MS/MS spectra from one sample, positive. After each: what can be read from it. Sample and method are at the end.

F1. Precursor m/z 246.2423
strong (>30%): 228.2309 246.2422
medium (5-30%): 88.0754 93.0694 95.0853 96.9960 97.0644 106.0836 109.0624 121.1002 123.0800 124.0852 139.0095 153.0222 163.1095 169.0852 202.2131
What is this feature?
The ion is C14H32NO2+. A better scan would help confirm this. tR 5.1 min.

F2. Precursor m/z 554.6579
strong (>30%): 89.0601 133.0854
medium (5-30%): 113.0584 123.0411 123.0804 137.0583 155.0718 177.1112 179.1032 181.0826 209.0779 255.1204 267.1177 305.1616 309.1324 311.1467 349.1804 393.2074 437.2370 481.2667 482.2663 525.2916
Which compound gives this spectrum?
Low-mass fragments fit 89.0601 C4H9O2+. Often a marker: 89.0601 (polyethylene glycol unit); isomers are possible. tR 4.6 min.

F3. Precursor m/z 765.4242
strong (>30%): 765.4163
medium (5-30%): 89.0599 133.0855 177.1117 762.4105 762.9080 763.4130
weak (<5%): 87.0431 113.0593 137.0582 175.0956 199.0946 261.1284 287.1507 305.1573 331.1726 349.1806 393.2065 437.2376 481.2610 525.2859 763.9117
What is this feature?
Low-mass fragments fit 89.0599 C4H9O2+, 87.0431 C4H7O2+. Often a marker: 89.0599 (polyethylene glycol unit); isomers are possible. tR 4.6 min.

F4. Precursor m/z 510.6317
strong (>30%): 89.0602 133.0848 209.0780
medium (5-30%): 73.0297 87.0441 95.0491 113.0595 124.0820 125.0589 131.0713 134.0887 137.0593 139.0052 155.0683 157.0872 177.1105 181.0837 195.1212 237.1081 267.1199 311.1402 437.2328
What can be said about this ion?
Low-mass fragments fit 113.0595 C6H9O2+, 95.0491 C6H7O+, 89.0602 C4H9O2+, 87.0441 C4H7O2+. Often a marker: 89.0602 (polyethylene glycol unit); isomers are possible. tR 4.6 min.

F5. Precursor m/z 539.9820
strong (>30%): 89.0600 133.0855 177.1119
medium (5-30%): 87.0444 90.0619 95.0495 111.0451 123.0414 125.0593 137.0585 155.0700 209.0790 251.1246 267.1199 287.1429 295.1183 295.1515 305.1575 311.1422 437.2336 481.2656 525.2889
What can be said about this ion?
Low-mass fragments fit 155.0700 C8H11O3+, 95.0495 C6H7O+, 89.0600 C4H9O2+, 87.0444 C4H7O2+. Often a marker: 89.0600 (polyethylene glycol unit); isomers are possible. tR 4.6 min.

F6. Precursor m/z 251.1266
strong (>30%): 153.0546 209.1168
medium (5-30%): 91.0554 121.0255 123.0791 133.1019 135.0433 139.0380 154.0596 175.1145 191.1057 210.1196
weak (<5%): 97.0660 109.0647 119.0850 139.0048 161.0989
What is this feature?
Ion C14H19O4+, likely [M+H]+ of C14H18O4; structure open. tR 5.9 min.
Fragment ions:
- m/z 109.0647 C7H9O+
- m/z 119.0850 C9H11+
- m/z 135.0433 C8H7O2+
- m/z 139.0380 C7H7O3+
- m/z 153.0546 C8H9O3+
- m/z 191.1057 C12H15O2+
- m/z 209.1168 C12H17O3+

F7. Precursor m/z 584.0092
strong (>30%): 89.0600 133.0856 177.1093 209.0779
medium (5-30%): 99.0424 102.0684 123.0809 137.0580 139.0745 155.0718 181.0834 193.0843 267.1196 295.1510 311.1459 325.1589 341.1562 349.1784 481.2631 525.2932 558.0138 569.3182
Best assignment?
Low-mass fragments fit 89.0600 C4H9O2+. Often a marker: 89.0600 (polyethylene glycol unit); isomers are possible. tR 4.7 min.

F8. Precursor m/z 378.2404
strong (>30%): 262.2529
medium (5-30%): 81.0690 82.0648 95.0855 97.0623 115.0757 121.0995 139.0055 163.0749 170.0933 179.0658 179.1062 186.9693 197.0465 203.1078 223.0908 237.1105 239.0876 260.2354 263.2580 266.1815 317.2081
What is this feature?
The ion is C18H37NO5P+. tR 6.0 min.

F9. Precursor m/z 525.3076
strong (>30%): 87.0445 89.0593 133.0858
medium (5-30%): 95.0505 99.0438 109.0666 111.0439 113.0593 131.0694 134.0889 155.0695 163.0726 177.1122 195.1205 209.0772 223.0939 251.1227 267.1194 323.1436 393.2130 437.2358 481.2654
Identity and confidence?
Low-mass fragments fit 133.0858 C6H13O3+, 111.0439 C6H7O2+, 89.0593 C4H9O2+, 87.0445 C4H7O2+. Often a marker: 133.0858 (polyethylene glycol unit), 89.0593 (polyethylene glycol unit); isomers are possible. tR 4.6 min.

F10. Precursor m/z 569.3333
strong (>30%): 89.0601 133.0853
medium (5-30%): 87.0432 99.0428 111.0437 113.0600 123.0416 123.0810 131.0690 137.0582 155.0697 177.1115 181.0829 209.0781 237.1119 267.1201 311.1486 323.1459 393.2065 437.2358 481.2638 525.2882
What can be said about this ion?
Ion formula probably C30H49O10+. A better scan would help confirm this. tR 4.7 min.
Fragment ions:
- m/z 87.0432 C4H7O2+
- m/z 89.0601 C4H9O2+
- m/z 99.0428 C5H7O2+
- m/z 111.0437 C6H7O2+
- m/z 113.0600 C6H9O2+
- m/z 131.0690 C6H11O3+
- m/z 133.0853 C6H13O3+
- m/z 155.0697 C8H11O3+
- m/z 177.1115 C8H17O4+
- m/z 311.1486 C16H23O6+
- m/z 437.2358 C20H37O10+

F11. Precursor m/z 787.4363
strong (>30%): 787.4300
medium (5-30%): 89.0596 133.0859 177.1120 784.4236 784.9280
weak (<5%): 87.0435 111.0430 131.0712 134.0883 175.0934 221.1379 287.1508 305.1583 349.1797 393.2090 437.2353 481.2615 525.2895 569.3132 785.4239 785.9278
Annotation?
Low-mass fragments fit 133.0859 C6H13O3+, 89.0596 C4H9O2+, 87.0435 C4H7O2+. Often a marker: 133.0859 (polyethylene glycol unit), 89.0596 (polyethylene glycol unit); isomers are possible. tR 4.6 min.

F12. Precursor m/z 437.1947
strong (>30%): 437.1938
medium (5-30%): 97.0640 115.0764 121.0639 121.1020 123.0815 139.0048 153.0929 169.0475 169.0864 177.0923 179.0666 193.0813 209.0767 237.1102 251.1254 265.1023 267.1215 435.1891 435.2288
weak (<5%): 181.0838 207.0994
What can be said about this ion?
Ion formula probably C24H30NaO6+. A better scan would help confirm this. tR 6.3 min.

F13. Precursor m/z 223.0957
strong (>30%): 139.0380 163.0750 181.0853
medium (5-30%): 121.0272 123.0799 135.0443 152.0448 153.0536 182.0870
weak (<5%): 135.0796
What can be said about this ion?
The ion is C12H15O4+. tR 5.2 min.
Chance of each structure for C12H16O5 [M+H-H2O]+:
- CMPF, CCCc1oc(CCC(=O)O)c(C(=O)O)c1C: 30%
- other: 70%
Fragment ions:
- m/z 121.0272 C7H5O2+
- m/z 135.0443 C8H7O2+
- m/z 135.0796 C9H11O+
- m/z 139.0380 C7H7O3+
- m/z 153.0536 C8H9O3+
- m/z 163.0750 C10H11O2+

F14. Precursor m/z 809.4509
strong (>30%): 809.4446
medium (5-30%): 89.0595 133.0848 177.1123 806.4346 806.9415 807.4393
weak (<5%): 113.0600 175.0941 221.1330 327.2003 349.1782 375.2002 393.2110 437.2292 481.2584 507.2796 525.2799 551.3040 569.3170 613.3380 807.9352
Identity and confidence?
Low-mass fragments fit 113.0600 C6H9O2+, 89.0595 C4H9O2+. Often a marker: 89.0595 (polyethylene glycol unit); isomers are possible. tR 4.6 min.

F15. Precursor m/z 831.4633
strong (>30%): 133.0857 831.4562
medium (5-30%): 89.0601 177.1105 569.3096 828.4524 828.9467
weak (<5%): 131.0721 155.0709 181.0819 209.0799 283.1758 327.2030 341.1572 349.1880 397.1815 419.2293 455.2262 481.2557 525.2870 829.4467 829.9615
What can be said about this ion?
Low-mass fragments fit 133.0857 C6H13O3+, 89.0601 C4H9O2+. Often a marker: 133.0857 (polyethylene glycol unit), 89.0601 (polyethylene glycol unit); isomers are possible. tR 4.7 min.

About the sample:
Species named by the depositors: Homo sapiens
MS platform: maXis
Study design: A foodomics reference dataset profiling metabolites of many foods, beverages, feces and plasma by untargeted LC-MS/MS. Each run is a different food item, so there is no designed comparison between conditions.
Extract: ethanol
Method: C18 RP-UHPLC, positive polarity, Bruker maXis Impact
Title: CIAO C18-LC-MS/MS Positive Polarity
